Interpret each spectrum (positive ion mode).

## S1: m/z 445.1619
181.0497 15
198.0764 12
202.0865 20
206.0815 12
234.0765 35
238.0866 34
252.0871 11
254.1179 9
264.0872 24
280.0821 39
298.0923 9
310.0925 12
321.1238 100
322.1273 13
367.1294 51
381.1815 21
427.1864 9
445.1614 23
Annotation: Formula candidates: C22H25N2O8+ (score 0.67, explains 92%). If right, neutral C22H24N2O8, [M+H]+. Under C22H25N2O8+: assigned ions: 367.1294 C20H19N2O5+, 321.1238 C19H17N2O3+, 310.0925 C14H16NO7+, 298.0923 C13H16NO7+, 280.0821 C13H14NO6+, 264.0872 C13H14NO5+, 254.1179 C16H16NO2+, 252.0871 C12H14NO5+, 238.0866 C15H12NO2+, 234.0765 C12H12NO4+, 206.0815 C11H12NO3+, 202.0865 C12H12NO2+, 198.0764 C9H12NO4+, 181.0497 C9H9O4+. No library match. Retention 2.8 min.

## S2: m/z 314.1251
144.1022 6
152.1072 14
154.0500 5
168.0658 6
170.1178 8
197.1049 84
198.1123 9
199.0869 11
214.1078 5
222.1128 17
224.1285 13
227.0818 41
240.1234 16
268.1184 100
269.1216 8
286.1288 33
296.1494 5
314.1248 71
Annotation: Ion C15H16N5O3+, likely [M+H]+ of C15H15N5O3; structure open. Retention 2.8 min.

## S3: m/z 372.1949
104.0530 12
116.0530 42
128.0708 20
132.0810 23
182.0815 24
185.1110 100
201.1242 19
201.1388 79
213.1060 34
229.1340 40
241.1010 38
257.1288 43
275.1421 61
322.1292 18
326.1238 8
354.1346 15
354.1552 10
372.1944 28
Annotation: Ion C17H30N3O4S+, likely [M+H]+ of C17H29N3O4S; structure open. This scan alone may not settle the call. Estimated probability 0.75. Retention 2.6 min.
Fragment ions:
- m/z 104.0530 C4H10NS+
- m/z 116.0530 C5H10NS+
- m/z 128.0708 C6H10NO2+
- m/z 132.0810 C9H10N+
- m/z 182.0815 C9H12NO3+
- m/z 185.1110 C9H17N2S+
- m/z 201.1242 C9H17N2O3+
- m/z 201.1388 C13H17N2+
- m/z 213.1060 C10H17N2OS+
- m/z 229.1340 C14H17N2O+
- m/z 241.1010 C11H17N2O2S+
- m/z 257.1288 C15H17N2O2+
- m/z 275.1421 C12H23N2O3S+
- m/z 372.1944 C17H30N3O4S+ (precursor)

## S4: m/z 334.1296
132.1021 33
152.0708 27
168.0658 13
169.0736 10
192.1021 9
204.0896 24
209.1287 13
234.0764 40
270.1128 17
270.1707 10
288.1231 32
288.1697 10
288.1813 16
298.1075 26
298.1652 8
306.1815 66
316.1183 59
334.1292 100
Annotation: Ion C17H20NO6+, likely [M+H]+ of C17H19NO6; structure open. This scan alone may not settle the call. Estimated probability 0.85. Retention 2.6 min.
Fragment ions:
- m/z 132.1021 C6H14NO2+
- m/z 152.0708 C8H10NO2+
- m/z 168.0658 C8H10NO3+
- m/z 169.0736 C8H11NO3+•
- m/z 192.1021 C11H14NO2+
- m/z 234.0764 C12H12NO4+
- m/z 270.1128 C16H16NO3+
- m/z 288.1231 C16H18NO4+
- m/z 298.1075 C17H16NO4+
- m/z 316.1183 C17H18NO5+
- m/z 334.1292 C17H20NO6+ (precursor)

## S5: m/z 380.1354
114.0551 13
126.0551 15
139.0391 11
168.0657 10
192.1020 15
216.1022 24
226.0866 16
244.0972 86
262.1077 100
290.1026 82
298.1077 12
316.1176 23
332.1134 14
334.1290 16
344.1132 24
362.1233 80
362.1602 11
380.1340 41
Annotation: Ion C18H22NO8+, likely [M+H]+ of C18H21NO8; structure open. Estimated probability 0.86. Retention 2.8 min.
Fragment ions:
- m/z 114.0551 C5H8NO2+
- m/z 139.0391 C7H7O3+
- m/z 168.0657 C8H10NO3+
- m/z 192.1020 C11H14NO2+
- m/z 216.1022 C13H14NO2+
- m/z 226.0866 C14H12NO2+
- m/z 244.0972 C14H14NO3+
- m/z 262.1077 C14H16NO4+
- m/z 290.1026 C15H16NO5+
- m/z 298.1077 C17H16NO4+
- m/z 316.1176 C17H18NO5+
- m/z 332.1134 C17H18NO6+
- m/z 334.1290 C17H20NO6+
- m/z 344.1132 C18H18NO6+
- m/z 362.1233 C18H20NO7+
- m/z 380.1340 C18H22NO8+ (precursor)

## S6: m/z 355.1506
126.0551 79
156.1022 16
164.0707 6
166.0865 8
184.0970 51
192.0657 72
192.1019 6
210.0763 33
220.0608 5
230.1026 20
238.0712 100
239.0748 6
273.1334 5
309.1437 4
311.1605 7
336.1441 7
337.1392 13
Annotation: Ion formula probably C16H23N2O7+. Estimated probability 0.81. Retention 3.0 min.
Fragment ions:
- m/z 156.1022 C8H14NO2+
- m/z 164.0707 C9H10NO2+
- m/z 166.0865 C9H12NO2+
- m/z 184.0970 C9H14NO3+
- m/z 192.0657 C10H10NO3+
- m/z 192.1019 C11H14NO2+
- m/z 210.0763 C10H12NO4+
- m/z 220.0608 C11H10NO4+
- m/z 230.1026 C10H16NO5+
- m/z 238.0712 C11H12NO5+
- m/z 273.1334 C13H21O6+
- m/z 309.1437 C15H21N2O5+
- m/z 311.1605 C15H23N2O5+
- m/z 337.1392 C16H21N2O6+

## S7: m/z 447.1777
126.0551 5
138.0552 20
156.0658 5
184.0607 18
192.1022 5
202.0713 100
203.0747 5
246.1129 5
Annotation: Small ions: 138.0552 C7H8NO2+. Formula candidates: C22H27N2O8+ (score 0.41, explains 94%). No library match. Retention 3.3 min.

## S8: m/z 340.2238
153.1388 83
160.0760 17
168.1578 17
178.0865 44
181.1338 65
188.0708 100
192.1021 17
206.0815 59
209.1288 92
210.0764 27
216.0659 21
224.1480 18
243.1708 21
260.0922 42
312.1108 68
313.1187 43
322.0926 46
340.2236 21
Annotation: Ion formula C17H30N3O4+; adduct and structure open. This scan alone may not settle the call. Some main peaks are unassigned, so the spectrum may be mixed. Retention 2.5 min.

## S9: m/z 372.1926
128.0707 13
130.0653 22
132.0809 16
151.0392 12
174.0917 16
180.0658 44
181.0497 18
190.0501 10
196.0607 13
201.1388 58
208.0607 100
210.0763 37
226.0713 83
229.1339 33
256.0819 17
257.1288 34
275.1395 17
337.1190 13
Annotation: Ion C20H26N3O4+, likely [M+H]+ of C20H25N3O4; structure open. This scan alone may not settle the call. Estimated probability 0.83. Retention 2.9 min.
Fragment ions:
- m/z 128.0707 C6H10NO2+
- m/z 130.0653 C9H8N+
- m/z 132.0809 C9H10N+
- m/z 151.0392 C8H7O3+
- m/z 174.0917 C11H12NO+
- m/z 180.0658 C9H10NO3+
- m/z 181.0497 C9H9O4+
- m/z 190.0501 C10H8NO3+
- m/z 196.0607 C9H10NO4+
- m/z 201.1388 C13H17N2+
- m/z 208.0607 C10H10NO4+
- m/z 210.0763 C10H12NO4+
- m/z 229.1339 C14H17N2O+
- m/z 257.1288 C15H17N2O2+
- m/z 275.1395 C15H19N2O3+

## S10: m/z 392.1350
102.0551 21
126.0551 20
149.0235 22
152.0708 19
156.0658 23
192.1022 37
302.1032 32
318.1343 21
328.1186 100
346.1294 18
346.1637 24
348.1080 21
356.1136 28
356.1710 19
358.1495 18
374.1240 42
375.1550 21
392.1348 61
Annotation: Ion formula probably C19H22NO8+. Estimated probability 0.81. Retention 3.0 min.
Fragment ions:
- m/z 102.0551 C4H8NO2+
- m/z 149.0235 C8H5O3+
- m/z 152.0708 C8H10NO2+
- m/z 156.0658 C7H10NO3+
- m/z 192.1022 C11H14NO2+
- m/z 302.1032 C16H16NO5+
- m/z 318.1343 C17H20NO5+
- m/z 328.1186 C18H18NO5+
- m/z 346.1294 C18H20NO6+
- m/z 348.1080 C17H18NO7+
- m/z 356.1136 C19H18NO6+
- m/z 374.1240 C19H20NO7+
- m/z 392.1348 C19H22NO8+ (precursor)
Ranked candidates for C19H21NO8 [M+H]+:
- EiM07-16884, CCCc1cc(=O)oc2cc(OCC(=O)NC(CCC(=O)O)C(=O)O)ccc12: 0.18
- something else: 0.82

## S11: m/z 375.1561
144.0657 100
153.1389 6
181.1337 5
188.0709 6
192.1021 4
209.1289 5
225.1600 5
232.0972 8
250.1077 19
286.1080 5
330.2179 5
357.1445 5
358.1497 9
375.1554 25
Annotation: Ion formula probably C19H23N2O6+. This scan alone may not settle the call. Estimated probability 0.76. Retention 2.6 min.
Fragment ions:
- m/z 144.0657 C6H10NO3+
- m/z 153.1389 C9H17N2+
- m/z 181.1337 C10H17N2O+
- m/z 188.0709 C11H10NO2+
- m/z 192.1021 C11H14NO2+
- m/z 209.1289 C11H17N2O2+
- m/z 232.0972 C13H14NO3+
- m/z 250.1077 C13H16NO4+
- m/z 286.1080 C16H16NO4+
- m/z 357.1445 C19H21N2O5+
- m/z 375.1554 C19H23N2O6+ (precursor)

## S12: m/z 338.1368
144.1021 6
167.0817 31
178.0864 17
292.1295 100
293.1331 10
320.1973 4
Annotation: Small ions: 167.0817 C8H11N2O2+, 144.1021 C7H14NO2+. No formula scored well. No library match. Retention 2.8 min.

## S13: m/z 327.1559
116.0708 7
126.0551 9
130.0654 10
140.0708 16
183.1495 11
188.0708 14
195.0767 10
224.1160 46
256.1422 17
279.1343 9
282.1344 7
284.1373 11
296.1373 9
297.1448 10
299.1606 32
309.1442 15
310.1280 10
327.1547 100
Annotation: Ion formula probably C15H23N2O6+. Estimated probability 0.50. Retention 2.6 min.
Fragment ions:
- m/z 116.0708 C5H10NO2+
- m/z 130.0654 C9H8N+
- m/z 140.0708 C7H10NO2+
- m/z 183.1495 C10H19N2O+
- m/z 195.0767 C9H11N2O3+
- m/z 224.1160 C11H16N2O3+•
- m/z 256.1422 C12H20N2O4+•
- m/z 279.1343 C14H19N2O4+
- m/z 282.1344 C14H20NO5+
- m/z 284.1373 C13H20N2O5+•
- m/z 296.1373 C14H20N2O5+•
- m/z 297.1448 C14H21N2O5+
- m/z 299.1606 C14H23N2O5+
- m/z 309.1442 C15H21N2O5+
- m/z 310.1280 C15H20NO6+
- m/z 327.1547 C15H23N2O6+ (precursor)

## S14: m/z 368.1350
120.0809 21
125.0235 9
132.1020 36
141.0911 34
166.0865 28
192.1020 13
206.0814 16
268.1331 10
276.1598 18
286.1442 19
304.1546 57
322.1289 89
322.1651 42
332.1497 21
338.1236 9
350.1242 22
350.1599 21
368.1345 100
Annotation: Neutral losses: H2O to 350.1242, CH2O2 to 322.1289, C6H10O5 to 206.0814, C6H8O6 to 192.1020. Small ions: 141.0911 C8H13O2+, 132.1020 C6H14NO2+, 125.0235 C6H5O3+, 120.0809 C8H10N+. Often a marker: 120.0809 (phenylalanine immonium); isomers are possible. No formula scored well. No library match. Retention 2.9 min.

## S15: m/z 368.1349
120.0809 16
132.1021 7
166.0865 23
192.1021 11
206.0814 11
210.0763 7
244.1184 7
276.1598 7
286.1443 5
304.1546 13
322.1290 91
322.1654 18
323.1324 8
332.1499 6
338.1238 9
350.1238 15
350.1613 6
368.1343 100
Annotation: Ion formula probably C17H22NO8+. This scan alone may not settle the call. Estimated probability 0.75. Retention 3.0 min.
Fragment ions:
- m/z 120.0809 C8H10N+
- m/z 132.1021 C6H14NO2+
- m/z 166.0865 C9H12NO2+
- m/z 192.1021 C11H14NO2+
- m/z 206.0814 C11H12NO3+
- m/z 210.0763 C10H12NO4+
- m/z 244.1184 C11H18NO5+
- m/z 322.1290 C16H20NO6+
- m/z 338.1238 C16H20NO7+
- m/z 350.1238 C17H20NO7+
- m/z 368.1343 C17H22NO8+ (precursor)

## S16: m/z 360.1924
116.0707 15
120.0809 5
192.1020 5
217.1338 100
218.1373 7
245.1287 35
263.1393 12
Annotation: [M+H]+ of C19H25N3O4; probably Pro-Phe-Pro, O=C(NC(Cc1ccccc1)C(=O)N1CCCC1C(=O)O)C1CCCN1 or a near isomer. Class: Polypeptides. Estimated probability 0.72. Retention 2.6 min.
Fragment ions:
- m/z 116.0707 C5H10NO2+
- m/z 120.0809 C8H10N+
- m/z 192.1020 C11H14NO2+
- m/z 217.1338 C13H17N2O+
- m/z 245.1287 C14H17N2O2+
- m/z 263.1393 C14H19N2O3+
Ranked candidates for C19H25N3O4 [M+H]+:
- Pro-Phe-Pro, O=C(NC(Cc1ccccc1)C(=O)N1CCCC1C(=O)O)C1CCCN1: 0.72
- Phe-Pro-Pro, NC(Cc1ccccc1)C(=O)N1CCCC1C(=O)N1CCCC1C(=O)O: 0.08
- something else: 0.20

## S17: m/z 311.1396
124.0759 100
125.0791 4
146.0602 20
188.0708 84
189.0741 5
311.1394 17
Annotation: Ion C18H19N2O3+, likely [M+H]+ of C18H18N2O3; structure open. Estimated probability 0.71. Retention 3.2 min.
Fragment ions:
- m/z 124.0759 C7H10NO+
- m/z 146.0602 C9H8NO+
- m/z 188.0708 C11H10NO2+
- m/z 311.1394 C18H19N2O3+ (precursor)
Ranked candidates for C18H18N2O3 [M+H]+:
- Cc1cc(=O)cc(C)n1C(Cc1c[nH]c2ccccc12)C(=O)O (in silico): 0.10
- COc1ccc(NC(Cc2c[nH]c3ccccc23)C(=O)O)cc1: 0.04
- something else: 0.86

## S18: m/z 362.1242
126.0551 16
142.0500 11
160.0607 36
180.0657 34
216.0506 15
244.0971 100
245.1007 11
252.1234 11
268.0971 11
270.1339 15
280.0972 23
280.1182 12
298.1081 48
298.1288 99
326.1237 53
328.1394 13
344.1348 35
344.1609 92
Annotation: Ion formula probably C18H20NO7+. Retention 2.7 min.

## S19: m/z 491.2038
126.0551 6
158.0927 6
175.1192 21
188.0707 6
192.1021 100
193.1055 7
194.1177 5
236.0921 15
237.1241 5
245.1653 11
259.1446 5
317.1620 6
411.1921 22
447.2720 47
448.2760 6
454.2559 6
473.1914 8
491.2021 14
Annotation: Ion formula probably C24H31N2O9+. This scan alone may not settle the call. Estimated probability 0.60. Retention 3.1 min.
Fragment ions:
- m/z 188.0707 C11H10NO2+
- m/z 192.1021 C11H14NO2+
- m/z 194.1177 C11H16NO2+
- m/z 236.0921 C12H14NO4+
- m/z 237.1241 C12H17N2O3+
- m/z 245.1653 C15H21N2O+
- m/z 259.1446 C15H19N2O2+
- m/z 411.1921 C23H27N2O5+
- m/z 473.1914 C24H29N2O8+
- m/z 491.2021 C24H31N2O9+ (precursor)

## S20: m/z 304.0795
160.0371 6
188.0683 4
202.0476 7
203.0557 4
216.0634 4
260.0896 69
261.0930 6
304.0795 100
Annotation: Ion C13H15NNaO6+, likely [M+Na]+ of C13H15NO6; structure open. Estimated probability 0.76. Retention 2.8 min.
Fragment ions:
- m/z 160.0371 C7H7NNaO2+
- m/z 188.0683 C9H11NNaO2+
- m/z 202.0476 C9H9NNaO3+
- m/z 203.0557 C8H11O6+
- m/z 216.0634 C10H11NNaO3+
- m/z 260.0896 C12H15NNaO4+
- m/z 304.0795 C13H15NNaO6+ (precursor)

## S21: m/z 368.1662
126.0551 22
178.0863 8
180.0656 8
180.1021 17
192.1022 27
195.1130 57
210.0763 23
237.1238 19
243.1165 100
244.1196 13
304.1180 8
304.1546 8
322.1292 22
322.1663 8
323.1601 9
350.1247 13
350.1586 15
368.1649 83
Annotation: No formula scored well. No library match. Retention 3.2 min.

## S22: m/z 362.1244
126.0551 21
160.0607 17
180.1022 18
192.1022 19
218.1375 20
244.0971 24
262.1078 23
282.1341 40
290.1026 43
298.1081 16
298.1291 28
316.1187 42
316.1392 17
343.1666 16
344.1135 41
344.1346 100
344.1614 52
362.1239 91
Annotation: Ion C18H20NO7+, likely [M+H]+ of C18H19NO7; structure open. This scan alone may not settle the call. Estimated probability 0.74. Retention 2.8 min.
Fragment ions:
- m/z 160.0607 C6H10NO4+
- m/z 180.1022 C10H14NO2+
- m/z 192.1022 C11H14NO2+
- m/z 244.0971 C14H14NO3+
- m/z 262.1078 C14H16NO4+
- m/z 290.1026 C15H16NO5+
- m/z 298.1081 C17H16NO4+
- m/z 316.1187 C17H18NO5+
- m/z 344.1135 C18H18NO6+
- m/z 362.1239 C18H20NO7+ (precursor)
Ranked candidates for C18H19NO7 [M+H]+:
- O=C(O)C(Cc1ccc(O)cc1)NC(Cc1ccc(O)c(O)c1)C(=O)O: 0.21
- something else: 0.79

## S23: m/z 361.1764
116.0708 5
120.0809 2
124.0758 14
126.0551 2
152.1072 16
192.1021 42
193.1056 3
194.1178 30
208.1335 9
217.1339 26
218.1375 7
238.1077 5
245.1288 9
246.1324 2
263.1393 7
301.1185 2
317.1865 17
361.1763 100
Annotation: Neutral losses: CO2 to 317.1865. Formula candidates: C19H25N2O5+ (score 0.57, explains 87%). If right, neutral C19H24N2O5, [M+H]+. Under C19H25N2O5+: main product ions: 317.1865 C18H25N2O3+, 301.1185 C16H17N2O4+, 263.1393 C14H19N2O3+, 245.1288 C14H17N2O2+, 238.1077 C12H16NO4+, 217.1339 C13H17N2O+, 208.1335 C12H18NO2+, 194.1178 C11H16NO2+, 192.1021 C11H14NO2+, 152.1072 C9H14NO+, 124.0758 C7H10NO+, 120.0809 C8H10N+, 116.0708 C5H10NO2+. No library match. Retention 2.6 min.

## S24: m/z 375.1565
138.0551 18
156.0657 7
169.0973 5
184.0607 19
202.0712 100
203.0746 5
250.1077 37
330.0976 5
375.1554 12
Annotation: Ion formula probably C19H23N2O6+. This scan alone may not settle the call. Estimated probability 0.73. Retention 2.5 min.
Fragment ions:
- m/z 138.0551 C7H8NO2+
- m/z 156.0657 C7H10NO3+
- m/z 169.0973 C8H13N2O2+
- m/z 184.0607 C8H10NO4+
- m/z 202.0712 C8H12NO5+
- m/z 250.1077 C13H16NO4+
- m/z 330.0976 C17H16NO6+
- m/z 375.1554 C19H23N2O6+ (precursor)

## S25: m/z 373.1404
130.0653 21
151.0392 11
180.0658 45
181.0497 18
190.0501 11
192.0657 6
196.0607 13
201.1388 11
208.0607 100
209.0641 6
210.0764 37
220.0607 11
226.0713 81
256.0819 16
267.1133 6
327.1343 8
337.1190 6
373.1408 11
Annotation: Ion C19H21N2O6+, likely [M+H]+ of C19H20N2O6; structure open. Estimated probability 0.83. Retention 2.9 min.
Fragment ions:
- m/z 130.0653 C9H8N+
- m/z 151.0392 C8H7O3+
- m/z 180.0658 C9H10NO3+
- m/z 181.0497 C9H9O4+
- m/z 190.0501 C10H8NO3+
- m/z 192.0657 C10H10NO3+
- m/z 196.0607 C9H10NO4+
- m/z 201.1388 C13H17N2+
- m/z 208.0607 C10H10NO4+
- m/z 210.0764 C10H12NO4+
- m/z 220.0607 C11H10NO4+
- m/z 226.0713 C10H12NO5+
- m/z 256.0819 C11H14NO6+
- m/z 267.1133 C16H15N2O2+
- m/z 327.1343 C18H19N2O4+
- m/z 337.1190 C19H17N2O4+
- m/z 373.1408 C19H21N2O6+ (precursor)

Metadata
Sample origin: Herbiconiux sp. YR403
MS platform: Q Exactive
Strain: Herbiconiux sp. YR403
Method: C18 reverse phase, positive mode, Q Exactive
Medium: R2A
Material: culture supernatant
Extract: methanol-water (1:1)
Project: Populus trees 153 microbial isolates
Accession: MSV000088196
